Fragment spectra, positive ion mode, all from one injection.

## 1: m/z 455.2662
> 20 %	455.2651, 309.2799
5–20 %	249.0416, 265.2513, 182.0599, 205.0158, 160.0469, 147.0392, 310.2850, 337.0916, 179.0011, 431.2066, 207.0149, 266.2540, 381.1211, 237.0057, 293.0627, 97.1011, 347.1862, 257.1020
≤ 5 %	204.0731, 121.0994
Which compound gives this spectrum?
Not annotated. tR 451 s.

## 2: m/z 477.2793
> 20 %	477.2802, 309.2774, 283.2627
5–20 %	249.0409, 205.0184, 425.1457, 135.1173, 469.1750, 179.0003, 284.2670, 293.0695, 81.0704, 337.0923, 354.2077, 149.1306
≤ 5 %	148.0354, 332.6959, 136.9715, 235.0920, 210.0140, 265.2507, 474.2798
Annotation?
Unassigned. tR 451 s.

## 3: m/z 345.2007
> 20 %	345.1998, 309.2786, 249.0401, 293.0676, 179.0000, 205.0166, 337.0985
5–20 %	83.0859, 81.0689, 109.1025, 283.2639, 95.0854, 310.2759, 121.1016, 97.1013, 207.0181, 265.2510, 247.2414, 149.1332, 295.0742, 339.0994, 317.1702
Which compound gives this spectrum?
Losses from the precursor: C2H4 to 317.1702. tR 458 s.

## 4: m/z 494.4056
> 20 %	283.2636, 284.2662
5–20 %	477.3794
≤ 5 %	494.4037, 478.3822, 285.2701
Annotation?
The ion is C26H56NO7+. Much of the strong signal is not assigned to this ion. tR 455 s.

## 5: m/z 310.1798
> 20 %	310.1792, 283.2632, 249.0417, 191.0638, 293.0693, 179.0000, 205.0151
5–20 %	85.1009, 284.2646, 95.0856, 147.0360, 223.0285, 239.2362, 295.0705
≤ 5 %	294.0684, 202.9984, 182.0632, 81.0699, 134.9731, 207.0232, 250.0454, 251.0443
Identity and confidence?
Unassigned. tR 451 s.

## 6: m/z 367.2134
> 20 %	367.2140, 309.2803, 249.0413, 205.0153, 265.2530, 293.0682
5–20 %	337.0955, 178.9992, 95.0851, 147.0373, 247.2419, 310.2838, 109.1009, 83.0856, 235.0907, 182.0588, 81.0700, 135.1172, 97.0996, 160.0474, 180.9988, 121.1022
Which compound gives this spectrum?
Not annotated. tR 457 s.

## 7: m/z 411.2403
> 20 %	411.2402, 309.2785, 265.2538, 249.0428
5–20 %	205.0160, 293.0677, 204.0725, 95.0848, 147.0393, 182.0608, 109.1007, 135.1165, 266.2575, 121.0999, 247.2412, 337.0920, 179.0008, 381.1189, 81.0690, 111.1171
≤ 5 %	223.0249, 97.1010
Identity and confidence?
Unassigned. tR 455 s.

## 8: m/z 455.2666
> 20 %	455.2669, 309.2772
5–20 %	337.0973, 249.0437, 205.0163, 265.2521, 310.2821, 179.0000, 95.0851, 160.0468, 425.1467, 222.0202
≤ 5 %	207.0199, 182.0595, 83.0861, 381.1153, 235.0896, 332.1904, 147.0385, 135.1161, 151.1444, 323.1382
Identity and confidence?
Unassigned. tR 452 s.

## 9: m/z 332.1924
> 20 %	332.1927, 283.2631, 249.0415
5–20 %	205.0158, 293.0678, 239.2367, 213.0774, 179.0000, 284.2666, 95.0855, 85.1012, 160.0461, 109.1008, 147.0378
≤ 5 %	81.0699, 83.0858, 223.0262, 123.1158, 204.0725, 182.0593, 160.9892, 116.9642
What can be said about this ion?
Not annotated. tR 451 s.

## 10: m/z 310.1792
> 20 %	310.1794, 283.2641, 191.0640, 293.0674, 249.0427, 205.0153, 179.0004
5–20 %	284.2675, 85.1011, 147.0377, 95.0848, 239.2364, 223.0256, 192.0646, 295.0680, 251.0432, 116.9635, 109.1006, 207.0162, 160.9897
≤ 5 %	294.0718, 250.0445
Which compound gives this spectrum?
Unassigned. tR 452 s.

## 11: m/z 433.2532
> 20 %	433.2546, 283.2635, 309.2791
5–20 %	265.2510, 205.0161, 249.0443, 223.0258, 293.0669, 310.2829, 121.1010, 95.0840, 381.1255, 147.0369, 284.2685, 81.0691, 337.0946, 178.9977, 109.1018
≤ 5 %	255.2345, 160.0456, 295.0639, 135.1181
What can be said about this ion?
Unknown. tR 454 s.

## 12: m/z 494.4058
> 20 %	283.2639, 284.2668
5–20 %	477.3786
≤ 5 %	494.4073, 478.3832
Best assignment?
The ion is C26H56NO7+. Much of the strong signal is not assigned to this ion. tR 456 s.

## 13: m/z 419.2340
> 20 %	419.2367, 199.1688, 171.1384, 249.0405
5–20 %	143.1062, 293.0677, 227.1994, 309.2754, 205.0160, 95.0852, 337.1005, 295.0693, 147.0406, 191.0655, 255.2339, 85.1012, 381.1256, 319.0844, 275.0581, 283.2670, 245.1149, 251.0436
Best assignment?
No annotation. tR 453 s.

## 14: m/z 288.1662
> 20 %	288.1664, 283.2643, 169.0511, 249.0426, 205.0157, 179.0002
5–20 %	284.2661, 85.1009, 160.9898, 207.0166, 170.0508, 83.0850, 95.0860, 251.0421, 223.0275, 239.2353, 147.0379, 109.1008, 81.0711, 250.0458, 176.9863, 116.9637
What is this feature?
Not annotated. tR 455 s.

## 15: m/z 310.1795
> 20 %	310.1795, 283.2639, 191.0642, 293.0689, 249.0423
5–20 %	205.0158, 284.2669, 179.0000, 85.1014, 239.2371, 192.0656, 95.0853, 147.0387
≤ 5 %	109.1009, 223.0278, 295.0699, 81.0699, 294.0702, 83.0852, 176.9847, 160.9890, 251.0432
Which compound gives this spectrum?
No confident match or formula. tR 453 s.

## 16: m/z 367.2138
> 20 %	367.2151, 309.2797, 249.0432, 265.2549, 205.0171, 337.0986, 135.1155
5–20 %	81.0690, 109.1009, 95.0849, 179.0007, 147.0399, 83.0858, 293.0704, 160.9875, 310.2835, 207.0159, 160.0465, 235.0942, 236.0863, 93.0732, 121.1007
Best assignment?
Unknown. tR 458 s.

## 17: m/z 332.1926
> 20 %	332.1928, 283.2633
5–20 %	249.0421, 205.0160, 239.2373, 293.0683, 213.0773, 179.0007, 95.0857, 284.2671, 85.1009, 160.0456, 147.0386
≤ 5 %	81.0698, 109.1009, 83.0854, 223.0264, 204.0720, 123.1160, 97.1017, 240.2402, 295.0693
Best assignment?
Unassigned. tR 452 s.

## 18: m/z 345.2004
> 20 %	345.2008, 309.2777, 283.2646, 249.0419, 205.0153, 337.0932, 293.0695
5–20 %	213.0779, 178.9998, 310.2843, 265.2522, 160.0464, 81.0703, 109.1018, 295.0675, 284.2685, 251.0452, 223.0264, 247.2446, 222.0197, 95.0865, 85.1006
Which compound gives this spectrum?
Not annotated. tR 458 s.

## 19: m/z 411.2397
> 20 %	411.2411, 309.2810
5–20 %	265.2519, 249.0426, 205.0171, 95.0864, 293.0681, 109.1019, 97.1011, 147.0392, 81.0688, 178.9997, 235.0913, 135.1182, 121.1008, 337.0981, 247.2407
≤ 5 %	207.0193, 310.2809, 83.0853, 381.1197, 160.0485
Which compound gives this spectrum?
No confident match or formula. tR 453 s.

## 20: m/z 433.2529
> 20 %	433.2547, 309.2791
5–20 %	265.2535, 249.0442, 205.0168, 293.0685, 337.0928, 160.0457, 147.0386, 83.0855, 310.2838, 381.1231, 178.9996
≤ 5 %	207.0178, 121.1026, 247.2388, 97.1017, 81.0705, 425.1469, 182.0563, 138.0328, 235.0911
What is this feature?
No confident match or formula. tR 453 s.

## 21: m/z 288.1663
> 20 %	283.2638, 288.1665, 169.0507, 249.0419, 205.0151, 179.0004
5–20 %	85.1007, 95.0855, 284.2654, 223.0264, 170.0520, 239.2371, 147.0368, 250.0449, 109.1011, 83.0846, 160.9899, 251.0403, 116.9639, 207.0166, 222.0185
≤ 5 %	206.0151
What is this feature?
Unknown. tR 454 s.

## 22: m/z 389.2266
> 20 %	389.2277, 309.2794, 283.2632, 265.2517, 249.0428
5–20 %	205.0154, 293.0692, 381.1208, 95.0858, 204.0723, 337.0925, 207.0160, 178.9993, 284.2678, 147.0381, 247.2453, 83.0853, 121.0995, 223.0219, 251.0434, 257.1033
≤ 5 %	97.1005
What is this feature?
No confident match or formula. tR 456 s.

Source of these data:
Organism: Homo sapiens
MS platform: maXis
Study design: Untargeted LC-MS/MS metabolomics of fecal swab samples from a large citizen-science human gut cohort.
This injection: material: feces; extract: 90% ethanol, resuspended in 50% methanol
Title: AmericanGut3K dataset
